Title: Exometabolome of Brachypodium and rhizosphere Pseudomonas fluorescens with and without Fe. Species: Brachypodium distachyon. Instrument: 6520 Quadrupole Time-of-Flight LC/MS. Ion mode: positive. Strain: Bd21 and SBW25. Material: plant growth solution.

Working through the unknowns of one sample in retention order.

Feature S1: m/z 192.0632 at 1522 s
65.038	100	C5H5+
77.039	24	C6H5+
81.029	14
83.047	13
93.032	42	C6H5O+ (C4H5NO2 lost)
93.066	14
107.047	21
120.042	20
121.028	49	C7H5O2+ (C3H5NO lost)
133.051	18	C8H7NO+•
Interpretation: Ion C10H10NO3+, likely [M+H]+ of C10H9NO3; structure open. A better scan would help confirm this. Estimated probability 0.77.

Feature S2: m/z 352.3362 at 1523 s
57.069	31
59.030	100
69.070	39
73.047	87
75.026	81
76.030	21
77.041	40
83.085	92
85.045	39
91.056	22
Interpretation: By mass alone: 83.085 C6H11+, 69.070 C5H9+, 57.069 C4H9+.

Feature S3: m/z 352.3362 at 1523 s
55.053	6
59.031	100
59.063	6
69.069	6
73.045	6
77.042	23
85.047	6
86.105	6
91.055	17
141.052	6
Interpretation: By mass alone: 69.069 C5H9+, 55.053 C4H7+.

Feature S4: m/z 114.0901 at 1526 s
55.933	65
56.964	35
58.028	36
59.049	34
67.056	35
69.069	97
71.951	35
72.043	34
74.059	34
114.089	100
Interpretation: Ion C6H12NO+, likely [M+H]+ of C6H11NO; structure open.

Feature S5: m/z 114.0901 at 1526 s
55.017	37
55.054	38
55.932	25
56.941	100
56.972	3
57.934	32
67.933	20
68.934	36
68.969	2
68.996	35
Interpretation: The ion is C6H12NO+. Some main peaks are unassigned, so the spectrum may be mixed.

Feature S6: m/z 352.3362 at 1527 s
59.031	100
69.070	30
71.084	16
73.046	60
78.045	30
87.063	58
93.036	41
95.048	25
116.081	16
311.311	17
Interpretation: By mass alone: 71.084 C5H11+, 69.070 C5H9+.

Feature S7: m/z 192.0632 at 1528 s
65.037	14	C5H5+
68.997	7	C3HO2+
100.969	7
109.064	11	C7H9O+ (C3HNO2 lost)
120.043	42	C7H6NO+ (C3H4O2 lost)
121.026	100	C7H5O2+ (C3H5NO lost)
133.051	6
134.070	8
135.044	13	C8H7O2+ (C2H3NO lost)
162.053	43	C9H8NO2+ (CH2O lost)
Interpretation: Best ion formula, uncertain: C10H10NO3+. Estimated probability 0.59.

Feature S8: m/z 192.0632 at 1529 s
52.939	14
53.038	26	C4H5+
58.960	21
65.038	100	C5H5+
72.937	14
96.092	14
105.068	28	C8H9+ (C2HNO3 lost)
120.045	26
121.046	14
134.066	14
Interpretation: Ion C10H10NO3+, likely [M+H]+ of C10H9NO3; structure open. A better scan would help confirm this. Estimated probability 0.71.

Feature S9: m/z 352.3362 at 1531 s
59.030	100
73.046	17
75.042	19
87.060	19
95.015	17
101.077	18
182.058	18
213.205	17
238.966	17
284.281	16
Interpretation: Unassigned.

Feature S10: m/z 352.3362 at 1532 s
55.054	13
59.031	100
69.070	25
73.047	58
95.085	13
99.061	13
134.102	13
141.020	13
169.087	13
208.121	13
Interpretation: By mass alone: 95.085 C7H11+, 69.070 C5H9+, 55.054 C4H7+.

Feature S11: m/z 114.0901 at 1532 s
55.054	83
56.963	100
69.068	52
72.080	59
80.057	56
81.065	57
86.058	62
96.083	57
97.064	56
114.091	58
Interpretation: Ion C6H12NO+, likely [M+H]+ of C6H11NO; structure open.

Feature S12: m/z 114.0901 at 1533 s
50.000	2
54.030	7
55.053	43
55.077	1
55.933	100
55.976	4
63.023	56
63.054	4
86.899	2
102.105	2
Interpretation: Best ion formula, uncertain: C6H12NO+. Some main peaks are unassigned, so the spectrum may be mixed.

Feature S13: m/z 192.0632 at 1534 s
51.022	17	C4H3+
55.053	44	C4H7+
65.038	100	C5H5+
79.053	30	C6H7+
91.054	30	C7H7+
93.033	31	C6H5O+ (C4H5NO2 lost)
102.031	15
105.068	42
107.047	16
121.027	76	C7H5O2+ (C3H5NO lost)
Interpretation: Best ion formula, uncertain: C10H10NO3+. A better scan would help confirm this. Estimated probability 0.76.

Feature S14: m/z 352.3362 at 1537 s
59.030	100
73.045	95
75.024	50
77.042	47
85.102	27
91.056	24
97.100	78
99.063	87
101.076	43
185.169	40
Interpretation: By mass alone: 97.100 C7H13+.

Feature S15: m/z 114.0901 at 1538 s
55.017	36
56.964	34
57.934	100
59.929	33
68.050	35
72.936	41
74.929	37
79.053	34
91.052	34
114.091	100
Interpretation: Ion C6H12NO+, likely [M+H]+ of C6H11NO; structure open. Some main peaks are unassigned, so the spectrum may be mixed.

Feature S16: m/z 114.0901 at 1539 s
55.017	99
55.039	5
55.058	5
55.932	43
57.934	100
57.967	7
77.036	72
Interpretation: Best ion formula, uncertain: C6H12NO+. A better scan would help confirm this. Some main peaks are unassigned, so the spectrum may be mixed.

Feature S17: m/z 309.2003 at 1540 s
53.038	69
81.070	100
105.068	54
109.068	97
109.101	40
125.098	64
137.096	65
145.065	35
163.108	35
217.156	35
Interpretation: Best ion formula, uncertain: C16H30NaO4+. This spectrum alone may not be enough to confirm it.

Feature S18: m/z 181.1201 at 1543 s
55.054	39	C4H7+
67.054	26	C5H7+
83.047	19
93.069	100	C7H9+ (C4H8O2 lost)
95.085	40	C7H11+ (C4H6O2 lost)
107.085	78	C8H11+ (C3H6O2 lost)
121.101	26	C9H13+ (C2H4O2 lost)
123.080	31	C8H11O+ (C3H6O lost)
135.116	49	C10H15+ (CH2O2 lost)
163.110	35	C11H15O+ (H2O lost)
Interpretation: Ion C11H17O2+, likely [M+H]+ of C11H16O2; structure open. Estimated probability 0.85.
Structure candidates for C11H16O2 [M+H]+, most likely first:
  Dihydroactinidiolide, CC1(C)CCCC2(C)OC(=O)C=C12: 0.45
  4-(4-methylpent-3-enyl)-2,3-dihydropyran-6-one, CC(C)=CCCC1=CC(=O)OCC1: 0.07
  CC1=C(C)C2(C)CC(=O)OC2(C)C1: 0.06
  none of these: 0.42

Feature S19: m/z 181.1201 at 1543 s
53.037	16	C4H5+
65.039	16	C5H5+
67.933	16
69.069	15	C5H9+
77.037	39	C6H5+
79.055	16
91.053	100	C7H7+ (C4H10O2 lost)
93.068	17	C7H9+ (C4H8O2 lost)
105.069	47	C8H9+ (C3H8O2 lost)
133.062	17
Interpretation: Ion C11H17O2+, likely [M+H]+ of C11H16O2; structure open. Estimated probability 0.84.
Structure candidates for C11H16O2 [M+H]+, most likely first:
  Dihydroactinidiolide, CC1(C)CCCC2(C)OC(=O)C=C12: 0.45
  none of these: 0.55

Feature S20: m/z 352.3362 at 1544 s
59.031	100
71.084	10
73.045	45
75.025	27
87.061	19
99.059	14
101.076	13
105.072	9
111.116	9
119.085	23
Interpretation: By mass alone: 119.085 C9H11+, 111.116 C8H15+, 71.084 C5H11+.

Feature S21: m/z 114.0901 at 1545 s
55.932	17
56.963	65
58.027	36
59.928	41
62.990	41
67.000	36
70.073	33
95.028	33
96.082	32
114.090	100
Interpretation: Best ion formula, uncertain: C6H12NO+. Some main peaks are unassigned, so the spectrum may be mixed.

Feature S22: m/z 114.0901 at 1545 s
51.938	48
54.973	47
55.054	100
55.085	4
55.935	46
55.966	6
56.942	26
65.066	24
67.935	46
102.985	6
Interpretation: Best ion formula, uncertain: C6H12NO+. Some main peaks are unassigned, so the spectrum may be mixed.

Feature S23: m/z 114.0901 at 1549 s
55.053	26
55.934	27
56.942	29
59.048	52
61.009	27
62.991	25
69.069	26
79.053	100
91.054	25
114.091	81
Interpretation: The ion is C6H12NO+.

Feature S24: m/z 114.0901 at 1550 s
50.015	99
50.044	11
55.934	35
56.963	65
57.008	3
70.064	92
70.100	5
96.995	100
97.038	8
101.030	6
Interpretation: Ion C6H12NO+, likely [M+H]+ of C6H11NO; structure open. Some main peaks are unassigned, so the spectrum may be mixed.

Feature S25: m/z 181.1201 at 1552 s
55.053	97	C4H7+
59.049	68	C3H7O+
81.067	64
93.068	52	C7H9+ (C4H8O2 lost)
95.084	93	C7H11+ (C4H6O2 lost)
97.063	34	C6H9O+ (C5H8O lost)
107.085	100	C8H11+ (C3H6O2 lost)
117.069	35	C9H9+ (C2H8O2 lost)
135.115	64	C10H15+ (CH2O2 lost)
144.092	33	C11H12+•
Interpretation: Likely Dihydroactinidiolide, CC1(C)CCCC2(C)OC(=O)C=C12 (C11H16O2, [M+H]+). Estimated probability 0.77.
Structure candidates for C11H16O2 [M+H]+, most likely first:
  Dihydroactinidiolide, CC1(C)CCCC2(C)OC(=O)C=C12: 0.77
  CC1=C(C)C2(C)CC(=O)OC2(C)C1: 0.04
  none of these: 0.19

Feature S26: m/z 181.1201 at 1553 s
51.022	35	C4H3+
56.964	39
65.037	52	C5H5+
77.038	67	C6H5+
101.037	34	C8H5+ (C3H12O2 lost)
103.052	38
105.069	100	C8H9+ (C3H8O2 lost)
107.084	36	C8H11+ (C3H6O2 lost)
121.098	36
152.058	36
Interpretation: Ion C11H17O2+, likely [M+H]+ of C11H16O2; structure open. Estimated probability 0.89.
Structure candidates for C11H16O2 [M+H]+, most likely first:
  Dihydroactinidiolide, CC1(C)CCCC2(C)OC(=O)C=C12: 0.19
  none of these: 0.81

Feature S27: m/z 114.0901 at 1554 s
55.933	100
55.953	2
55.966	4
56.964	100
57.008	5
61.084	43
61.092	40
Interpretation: Best ion formula, uncertain: C6H12NO+. A better scan would help confirm this. Some main peaks are unassigned, so the spectrum may be mixed.

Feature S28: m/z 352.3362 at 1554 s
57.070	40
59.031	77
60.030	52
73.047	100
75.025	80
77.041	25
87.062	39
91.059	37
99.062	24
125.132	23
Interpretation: By mass alone: 125.132 C9H17+, 57.070 C4H9+.

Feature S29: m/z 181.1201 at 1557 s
55.054	81	C4H7+
57.069	47	C4H9+
67.056	44
71.953	45
79.055	45	C6H7+
91.054	45	C7H7+ (C4H10O2 lost)
93.068	54	C7H9+ (C4H8O2 lost)
105.068	84	C8H9+ (C3H8O2 lost)
119.083	56
135.113	100
Interpretation: Ion C11H17O2+, likely [M+H]+ of C11H16O2; structure open. Estimated probability 0.93.
Structure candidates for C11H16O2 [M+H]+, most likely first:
  Dihydroactinidiolide, CC1(C)CCCC2(C)OC(=O)C=C12: 0.45
  none of these: 0.55

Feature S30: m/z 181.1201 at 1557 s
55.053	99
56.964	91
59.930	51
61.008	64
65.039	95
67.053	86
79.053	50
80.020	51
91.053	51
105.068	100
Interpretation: Best ion formula, uncertain: C11H17O2+.

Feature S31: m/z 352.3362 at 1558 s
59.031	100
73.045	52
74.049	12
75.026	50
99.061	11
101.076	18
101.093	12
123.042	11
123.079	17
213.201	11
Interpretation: Not annotated.

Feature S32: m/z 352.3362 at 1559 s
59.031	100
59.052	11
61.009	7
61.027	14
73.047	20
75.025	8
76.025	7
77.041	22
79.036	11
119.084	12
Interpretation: By mass alone: 119.084 C9H11+, 61.027 C2H5O2+.

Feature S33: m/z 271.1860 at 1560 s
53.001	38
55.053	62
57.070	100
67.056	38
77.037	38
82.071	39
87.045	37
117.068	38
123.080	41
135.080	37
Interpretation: By mass alone: 57.070 C4H9+, 55.053 C4H7+.

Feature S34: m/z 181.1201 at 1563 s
55.053	75
69.071	53
93.068	100
95.084	50	C7H11+ (C4H6O2 lost)
105.069	50	C8H9+ (C3H8O2 lost)
107.085	62	C8H11+ (C3H6O2 lost)
111.043	48	C6H7O2+ (C5H10 lost)
122.071	50	C8H10O+•
123.078	48	C8H11O+ (C3H6O lost)
163.111	50	C11H15O+ (H2O lost)
Interpretation: Ion C11H17O2+, likely [M+H]+ of C11H16O2; structure open. Estimated probability 1.00.
Structure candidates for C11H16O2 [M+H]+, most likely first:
  Dihydroactinidiolide, CC1(C)CCCC2(C)OC(=O)C=C12: 0.45
  3-acetyl-2,4,4-trimethylcyclohex-2-en-1-one, CC(=O)C1=C(C)C(=O)CCC1(C)C: 0.07
  2-(2,6,6-trimethyl-4-oxocyclohexen-1-yl)acetaldehyde, CC1=C(CC=O)C(C)(C)CC(=O)C1: 0.05
  none of these: 0.43
